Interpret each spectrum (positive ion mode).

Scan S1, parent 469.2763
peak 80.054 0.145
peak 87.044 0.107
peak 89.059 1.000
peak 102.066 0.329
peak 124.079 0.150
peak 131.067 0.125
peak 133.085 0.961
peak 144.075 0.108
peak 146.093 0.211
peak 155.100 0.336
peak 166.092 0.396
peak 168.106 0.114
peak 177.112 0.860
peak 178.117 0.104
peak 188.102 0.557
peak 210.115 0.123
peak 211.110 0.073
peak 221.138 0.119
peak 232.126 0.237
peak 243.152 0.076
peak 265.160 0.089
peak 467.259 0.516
Small ions: 89.059 C4H9O2+, 87.044 C4H7O2+. Often a marker: 89.059 (polyethylene glycol unit); isomers are possible. Retention time: 216 s.

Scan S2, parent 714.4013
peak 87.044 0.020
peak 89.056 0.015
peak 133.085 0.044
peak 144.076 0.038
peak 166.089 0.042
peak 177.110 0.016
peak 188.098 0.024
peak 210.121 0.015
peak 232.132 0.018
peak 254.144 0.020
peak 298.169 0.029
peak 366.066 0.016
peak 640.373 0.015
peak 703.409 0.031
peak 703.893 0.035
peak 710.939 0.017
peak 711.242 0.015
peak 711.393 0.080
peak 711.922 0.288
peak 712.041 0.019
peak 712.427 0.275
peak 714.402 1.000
Best ion formula, uncertain: C34H61NNaO13+. Another ion of the same compound would help confirm this. Retention time: 216 s.

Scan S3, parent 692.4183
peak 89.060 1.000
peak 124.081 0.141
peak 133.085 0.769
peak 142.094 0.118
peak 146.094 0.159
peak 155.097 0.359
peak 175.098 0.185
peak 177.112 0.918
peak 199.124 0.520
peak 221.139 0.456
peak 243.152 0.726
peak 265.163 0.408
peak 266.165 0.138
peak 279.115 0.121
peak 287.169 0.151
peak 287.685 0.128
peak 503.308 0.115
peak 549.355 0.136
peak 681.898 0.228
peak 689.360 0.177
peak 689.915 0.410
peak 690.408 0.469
Best ion formula, uncertain: C34H62NO13+. This scan alone may not settle the call. Estimated probability 0.78. Retention time: 216 s.
Peaks:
  m/z 503.308 C25H45NO9+•
  m/z 279.115 C22H15+
  m/z 265.163 C12H25O6+
  m/z 221.139 C13H19NO2+•
  m/z 177.112 C8H17O4+
  m/z 175.098 C11H13NO+•
  m/z 133.085 C6H13O3+
  m/z 89.060 C4H9O2+

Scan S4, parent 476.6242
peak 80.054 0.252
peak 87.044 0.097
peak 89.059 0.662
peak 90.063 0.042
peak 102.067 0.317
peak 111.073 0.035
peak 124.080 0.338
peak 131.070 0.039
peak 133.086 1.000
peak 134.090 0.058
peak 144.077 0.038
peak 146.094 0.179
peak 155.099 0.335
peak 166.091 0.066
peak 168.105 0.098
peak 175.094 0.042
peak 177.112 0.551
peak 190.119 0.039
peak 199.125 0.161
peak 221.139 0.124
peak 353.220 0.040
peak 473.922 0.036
Small ions: 133.086 C6H13O3+, 89.059 C4H9O2+, 87.044 C4H7O2+. Often a marker: 133.086 (polyethylene glycol unit), 89.059 (polyethylene glycol unit); isomers are possible. Retention time: 218 s.

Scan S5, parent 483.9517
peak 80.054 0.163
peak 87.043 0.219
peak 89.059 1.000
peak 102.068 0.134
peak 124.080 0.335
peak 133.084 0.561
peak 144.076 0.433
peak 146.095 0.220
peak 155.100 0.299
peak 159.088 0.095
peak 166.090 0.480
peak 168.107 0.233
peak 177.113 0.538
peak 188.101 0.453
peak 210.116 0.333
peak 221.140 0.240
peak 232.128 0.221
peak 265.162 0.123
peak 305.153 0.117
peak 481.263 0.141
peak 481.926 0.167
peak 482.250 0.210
Small ions: 144.076 C5H10N3O2+, 89.059 C4H9O2+. Often a marker: 89.059 (polyethylene glycol unit); isomers are possible. Retention time: 218 s.

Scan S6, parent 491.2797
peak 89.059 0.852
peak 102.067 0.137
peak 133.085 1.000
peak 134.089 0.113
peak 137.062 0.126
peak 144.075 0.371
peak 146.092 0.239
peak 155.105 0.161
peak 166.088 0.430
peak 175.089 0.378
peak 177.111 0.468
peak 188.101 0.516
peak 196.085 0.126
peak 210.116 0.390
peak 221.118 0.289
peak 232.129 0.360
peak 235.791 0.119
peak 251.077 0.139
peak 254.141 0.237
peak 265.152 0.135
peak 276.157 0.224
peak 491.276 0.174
Small ions: 146.092 C5H12N3O2+, 89.059 C4H9O2+. Often a marker: 89.059 (polyethylene glycol unit); isomers are possible. Retention time: 218 s.

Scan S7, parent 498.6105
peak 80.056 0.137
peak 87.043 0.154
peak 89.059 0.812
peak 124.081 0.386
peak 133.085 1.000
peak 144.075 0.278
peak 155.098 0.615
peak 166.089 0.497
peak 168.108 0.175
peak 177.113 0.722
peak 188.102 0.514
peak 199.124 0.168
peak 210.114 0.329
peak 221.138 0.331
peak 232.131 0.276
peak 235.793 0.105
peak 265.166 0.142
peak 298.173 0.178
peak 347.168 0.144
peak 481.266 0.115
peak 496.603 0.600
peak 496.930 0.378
Small ions: 89.059 C4H9O2+, 87.043 C4H7O2+. Often a marker: 89.059 (polyethylene glycol unit); isomers are possible. Retention time: 219 s.

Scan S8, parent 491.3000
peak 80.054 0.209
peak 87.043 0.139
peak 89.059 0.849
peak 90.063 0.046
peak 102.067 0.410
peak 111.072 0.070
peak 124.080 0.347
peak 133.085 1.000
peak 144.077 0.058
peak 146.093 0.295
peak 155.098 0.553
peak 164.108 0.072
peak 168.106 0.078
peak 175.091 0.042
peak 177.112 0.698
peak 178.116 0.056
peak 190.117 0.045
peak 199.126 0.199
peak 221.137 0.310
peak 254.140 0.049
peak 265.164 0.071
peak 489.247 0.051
Best ion formula, uncertain: C28H43O7+. This scan alone may not settle the call. Estimated probability 0.78. Retention time: 220 s.
Peaks:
  m/z 265.164 C12H25O6+
  m/z 87.043 C4H7O2+

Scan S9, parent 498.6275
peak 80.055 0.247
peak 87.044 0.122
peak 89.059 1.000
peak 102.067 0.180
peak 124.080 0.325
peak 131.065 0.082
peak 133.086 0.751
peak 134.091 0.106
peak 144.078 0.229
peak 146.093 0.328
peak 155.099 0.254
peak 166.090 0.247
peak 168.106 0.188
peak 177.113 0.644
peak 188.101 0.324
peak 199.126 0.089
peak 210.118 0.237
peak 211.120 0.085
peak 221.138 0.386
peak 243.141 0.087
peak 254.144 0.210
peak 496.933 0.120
Small ions: 133.086 C6H13O3+, 89.059 C4H9O2+, 87.044 C4H7O2+. Often a marker: 133.086 (polyethylene glycol unit), 89.059 (polyethylene glycol unit); isomers are possible. Retention time: 220 s.

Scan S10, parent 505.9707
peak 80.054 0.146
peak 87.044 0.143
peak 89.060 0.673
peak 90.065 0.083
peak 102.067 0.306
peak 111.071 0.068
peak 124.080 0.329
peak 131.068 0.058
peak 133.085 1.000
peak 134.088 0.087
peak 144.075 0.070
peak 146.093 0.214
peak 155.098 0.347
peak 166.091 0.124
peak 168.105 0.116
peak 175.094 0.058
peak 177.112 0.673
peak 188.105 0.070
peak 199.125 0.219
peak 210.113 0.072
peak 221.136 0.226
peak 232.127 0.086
Small ions: 89.060 C4H9O2+, 87.044 C4H7O2+. Often a marker: 89.060 (polyethylene glycol unit); isomers are possible. Retention time: 220 s.

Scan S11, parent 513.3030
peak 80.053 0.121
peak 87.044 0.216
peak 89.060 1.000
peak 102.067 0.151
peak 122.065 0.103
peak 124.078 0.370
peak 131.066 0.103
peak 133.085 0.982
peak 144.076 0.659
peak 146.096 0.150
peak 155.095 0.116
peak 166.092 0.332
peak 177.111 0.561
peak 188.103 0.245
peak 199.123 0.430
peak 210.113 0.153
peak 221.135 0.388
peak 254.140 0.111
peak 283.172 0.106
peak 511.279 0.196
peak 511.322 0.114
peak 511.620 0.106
Small ions: 146.096 C10H12N+, 144.076 C5H10N3O2+, 89.060 C4H9O2+, 87.044 C4H7O2+. Often a marker: 89.060 (polyethylene glycol unit); isomers are possible. Retention time: 221 s.

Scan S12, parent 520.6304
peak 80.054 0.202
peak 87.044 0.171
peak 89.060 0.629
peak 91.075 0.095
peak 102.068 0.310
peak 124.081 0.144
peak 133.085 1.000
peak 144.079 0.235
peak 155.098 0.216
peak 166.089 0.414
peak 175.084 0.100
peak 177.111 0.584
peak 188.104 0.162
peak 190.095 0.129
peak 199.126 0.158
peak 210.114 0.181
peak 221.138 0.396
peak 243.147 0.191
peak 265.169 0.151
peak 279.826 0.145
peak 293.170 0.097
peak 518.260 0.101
Small ions: 91.075 C4H11O2+, 89.060 C4H9O2+, 87.044 C4H7O2+. Often a marker: 89.060 (polyethylene glycol unit); isomers are possible. Retention time: 221 s.

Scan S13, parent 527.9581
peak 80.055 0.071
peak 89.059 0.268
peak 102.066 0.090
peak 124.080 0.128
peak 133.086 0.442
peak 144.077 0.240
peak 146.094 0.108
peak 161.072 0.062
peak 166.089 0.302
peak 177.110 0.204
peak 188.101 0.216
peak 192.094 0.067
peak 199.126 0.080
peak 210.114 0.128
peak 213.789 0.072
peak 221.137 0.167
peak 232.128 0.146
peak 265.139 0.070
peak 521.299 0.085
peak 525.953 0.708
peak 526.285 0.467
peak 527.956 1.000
Small ions: 133.086 C6H13O3+, 102.066 C3H8N3O+, 89.059 C4H9O2+. Often a marker: 133.086 (polyethylene glycol unit), 89.059 (polyethylene glycol unit); isomers are possible. Retention time: 222 s.

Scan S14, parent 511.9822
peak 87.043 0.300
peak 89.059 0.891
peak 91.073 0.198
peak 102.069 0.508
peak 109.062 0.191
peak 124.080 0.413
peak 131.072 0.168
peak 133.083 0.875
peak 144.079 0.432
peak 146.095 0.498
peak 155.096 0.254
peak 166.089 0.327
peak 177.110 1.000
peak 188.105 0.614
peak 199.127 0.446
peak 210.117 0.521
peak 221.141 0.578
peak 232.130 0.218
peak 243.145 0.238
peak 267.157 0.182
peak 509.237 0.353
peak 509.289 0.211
Small ions: 89.059 C4H9O2+. Often a marker: 89.059 (polyethylene glycol unit); isomers are possible. Retention time: 222 s.

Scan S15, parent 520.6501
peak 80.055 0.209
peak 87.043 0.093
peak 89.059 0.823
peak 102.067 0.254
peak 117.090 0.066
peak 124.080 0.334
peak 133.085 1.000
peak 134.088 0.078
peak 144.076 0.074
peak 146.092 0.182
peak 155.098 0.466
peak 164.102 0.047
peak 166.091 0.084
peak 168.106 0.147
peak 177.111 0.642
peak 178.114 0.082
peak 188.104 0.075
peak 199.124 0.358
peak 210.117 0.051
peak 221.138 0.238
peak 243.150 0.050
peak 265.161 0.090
Small ions: 144.076 C5H10N3O2+, 89.059 C4H9O2+, 87.043 C4H7O2+. Often a marker: 89.059 (polyethylene glycol unit); isomers are possible. Retention time: 222 s.

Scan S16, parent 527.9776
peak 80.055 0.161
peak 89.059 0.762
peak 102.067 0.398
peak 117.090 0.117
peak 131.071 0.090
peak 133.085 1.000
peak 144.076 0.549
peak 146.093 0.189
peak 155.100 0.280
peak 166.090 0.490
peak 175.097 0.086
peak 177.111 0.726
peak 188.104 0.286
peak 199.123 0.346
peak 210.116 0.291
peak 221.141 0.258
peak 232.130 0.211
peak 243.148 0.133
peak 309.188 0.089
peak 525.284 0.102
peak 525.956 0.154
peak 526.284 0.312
Small ions: 144.076 C5H10N3O2+, 89.059 C4H9O2+. Often a marker: 89.059 (polyethylene glycol unit); isomers are possible. Retention time: 222 s.

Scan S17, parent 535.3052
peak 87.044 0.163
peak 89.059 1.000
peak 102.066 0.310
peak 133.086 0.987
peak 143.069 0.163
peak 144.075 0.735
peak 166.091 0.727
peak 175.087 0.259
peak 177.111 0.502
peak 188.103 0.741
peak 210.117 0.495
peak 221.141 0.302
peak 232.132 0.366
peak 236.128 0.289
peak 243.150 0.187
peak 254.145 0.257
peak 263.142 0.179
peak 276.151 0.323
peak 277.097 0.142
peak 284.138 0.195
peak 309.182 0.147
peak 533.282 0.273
Small ions: 133.086 C6H13O3+, 89.059 C4H9O2+, 87.044 C4H7O2+. Often a marker: 133.086 (polyethylene glycol unit), 89.059 (polyethylene glycol unit); isomers are possible. Retention time: 222 s.

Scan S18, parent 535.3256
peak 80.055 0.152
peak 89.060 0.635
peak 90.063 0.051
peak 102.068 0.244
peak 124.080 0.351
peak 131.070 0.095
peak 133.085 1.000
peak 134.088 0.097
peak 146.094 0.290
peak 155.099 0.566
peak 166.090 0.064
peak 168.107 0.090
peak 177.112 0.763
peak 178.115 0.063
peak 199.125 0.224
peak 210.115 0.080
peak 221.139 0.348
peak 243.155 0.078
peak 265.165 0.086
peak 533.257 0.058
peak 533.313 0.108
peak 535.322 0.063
Best ion formula, uncertain: C30H47O8+. This scan alone may not settle the call. Estimated probability 0.83. Retention time: 224 s.
Peaks:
  m/z 535.322 C30H47O8+ precursor
  m/z 131.070 C6H11O3+

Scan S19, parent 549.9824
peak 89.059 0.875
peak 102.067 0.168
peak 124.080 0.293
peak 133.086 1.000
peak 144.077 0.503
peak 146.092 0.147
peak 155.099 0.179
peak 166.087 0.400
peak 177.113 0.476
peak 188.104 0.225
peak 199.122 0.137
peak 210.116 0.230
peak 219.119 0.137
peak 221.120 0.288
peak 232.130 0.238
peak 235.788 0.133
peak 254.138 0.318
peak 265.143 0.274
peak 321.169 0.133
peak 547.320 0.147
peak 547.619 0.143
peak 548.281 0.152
Small ions: 146.092 C5H12N3O2+, 133.086 C6H13O3+, 89.059 C4H9O2+. Often a marker: 133.086 (polyethylene glycol unit), 89.059 (polyethylene glycol unit); isomers are possible. Retention time: 224 s.

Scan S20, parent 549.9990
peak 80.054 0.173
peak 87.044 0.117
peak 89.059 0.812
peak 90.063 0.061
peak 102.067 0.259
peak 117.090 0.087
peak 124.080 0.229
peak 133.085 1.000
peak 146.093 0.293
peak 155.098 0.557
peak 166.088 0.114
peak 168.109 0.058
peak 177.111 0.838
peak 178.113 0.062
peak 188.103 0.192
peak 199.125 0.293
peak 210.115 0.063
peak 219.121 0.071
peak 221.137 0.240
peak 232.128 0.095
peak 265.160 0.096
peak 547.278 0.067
Small ions: 133.085 C6H13O3+, 89.059 C4H9O2+, 87.044 C4H7O2+. Often a marker: 133.085 (polyethylene glycol unit), 89.059 (polyethylene glycol unit); isomers are possible. Retention time: 225 s.

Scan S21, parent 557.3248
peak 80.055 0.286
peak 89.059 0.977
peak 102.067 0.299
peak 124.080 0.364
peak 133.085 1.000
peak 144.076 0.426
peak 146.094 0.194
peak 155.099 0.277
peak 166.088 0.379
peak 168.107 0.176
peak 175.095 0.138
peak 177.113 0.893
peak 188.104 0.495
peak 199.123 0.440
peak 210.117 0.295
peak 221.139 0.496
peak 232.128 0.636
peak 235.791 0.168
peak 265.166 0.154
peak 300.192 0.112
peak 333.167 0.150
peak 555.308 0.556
Best ion formula, uncertain: C28H49N2O7S+. Another ion of the same compound would help confirm this. Estimated probability 0.54. Retention time: 225 s.
Peaks:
  m/z 265.166 C15H23NO3+•
  m/z 232.128 C15H20S+•
  m/z 210.117 C11H18N2S+•
  m/z 199.123 C13H15N2+
  m/z 166.088 C6H16NO2S+

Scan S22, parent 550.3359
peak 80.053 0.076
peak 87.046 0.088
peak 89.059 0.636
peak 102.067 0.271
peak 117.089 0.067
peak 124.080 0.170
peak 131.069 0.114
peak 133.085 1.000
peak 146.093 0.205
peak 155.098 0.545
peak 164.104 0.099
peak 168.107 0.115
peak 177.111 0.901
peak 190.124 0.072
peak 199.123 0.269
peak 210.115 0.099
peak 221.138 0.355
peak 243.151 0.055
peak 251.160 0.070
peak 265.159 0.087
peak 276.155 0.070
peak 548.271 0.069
Small ions: 133.085 C6H13O3+, 89.059 C4H9O2+. Often a marker: 133.085 (polyethylene glycol unit), 89.059 (polyethylene glycol unit); isomers are possible. Retention time: 226 s.
